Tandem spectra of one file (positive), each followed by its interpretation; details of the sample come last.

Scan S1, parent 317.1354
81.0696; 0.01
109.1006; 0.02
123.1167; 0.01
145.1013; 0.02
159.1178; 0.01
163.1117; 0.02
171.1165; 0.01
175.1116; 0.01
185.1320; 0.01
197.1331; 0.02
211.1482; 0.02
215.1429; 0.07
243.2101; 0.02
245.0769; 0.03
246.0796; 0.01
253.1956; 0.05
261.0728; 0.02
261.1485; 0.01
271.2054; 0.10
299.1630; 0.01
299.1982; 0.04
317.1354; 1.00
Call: Peaks explained: 261.0728 C12H14NaO5+, 215.1429 C15H19O+, 185.1320 C14H17+, 163.1117 C11H15O+, 145.1013 C11H13+, 109.1006 C8H13+. Tentative composition C16H22NaO5+. Retention 15.8 min.

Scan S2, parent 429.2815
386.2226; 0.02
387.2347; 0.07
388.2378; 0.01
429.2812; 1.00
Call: Likely formula C21H42O7 ([M+Na]+, ion C21H42NaO7+). Likely class: Organooxygen compounds. This ion alone may not settle the call. Estimated probability 0.87. Retention 15.8 min.

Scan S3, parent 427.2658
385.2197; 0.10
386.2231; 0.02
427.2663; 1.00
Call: Likely formula C21H40O7 ([M+Na]+, ion C21H40NaO7+). This ion alone may not settle the call. Estimated probability 0.86. Retention 15.8 min.

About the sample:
Source given for the study: environmental samples
Acquired on: Q Exactive
Preparation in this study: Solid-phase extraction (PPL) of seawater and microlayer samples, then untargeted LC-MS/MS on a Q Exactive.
Extract: solid-phase extraction (PPL)
Setting: seaspray mesocosm
Material: filter
Dataset: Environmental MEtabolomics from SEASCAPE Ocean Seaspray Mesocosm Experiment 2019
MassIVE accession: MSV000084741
